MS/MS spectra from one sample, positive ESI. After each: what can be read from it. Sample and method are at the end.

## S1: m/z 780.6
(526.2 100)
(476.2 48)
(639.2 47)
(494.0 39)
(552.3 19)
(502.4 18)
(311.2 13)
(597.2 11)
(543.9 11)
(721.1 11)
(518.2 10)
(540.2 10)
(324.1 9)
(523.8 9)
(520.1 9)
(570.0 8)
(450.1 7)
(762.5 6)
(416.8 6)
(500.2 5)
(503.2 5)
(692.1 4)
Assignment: Ion formula probably C44H79NO8P+. RT = 18.2 min

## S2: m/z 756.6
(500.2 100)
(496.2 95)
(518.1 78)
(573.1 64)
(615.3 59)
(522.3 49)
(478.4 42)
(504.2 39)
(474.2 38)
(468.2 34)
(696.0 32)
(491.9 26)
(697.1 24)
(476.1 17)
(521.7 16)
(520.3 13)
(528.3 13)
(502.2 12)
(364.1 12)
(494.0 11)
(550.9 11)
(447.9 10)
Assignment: Ion formula probably C42H79NO8P+. RT = 20.5 min

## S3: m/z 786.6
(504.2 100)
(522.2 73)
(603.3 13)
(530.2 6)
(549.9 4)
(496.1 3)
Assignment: Ion formula probably C44H85NO8P+. RT = 25.3 min

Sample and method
Organism or sample type: Homo sapiens
Preparation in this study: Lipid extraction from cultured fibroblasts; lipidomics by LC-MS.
Run details: treatment: human cytomegalovirus infection; material: fibroblast cells
Title: MetaboLights MTBLS652 - GNPS Infection-Induced Peroxisome Biogenesis Is a Metabolic Strategy for Herpesvirus Replication
Tags: GNPS Metabolomics MetaboLights
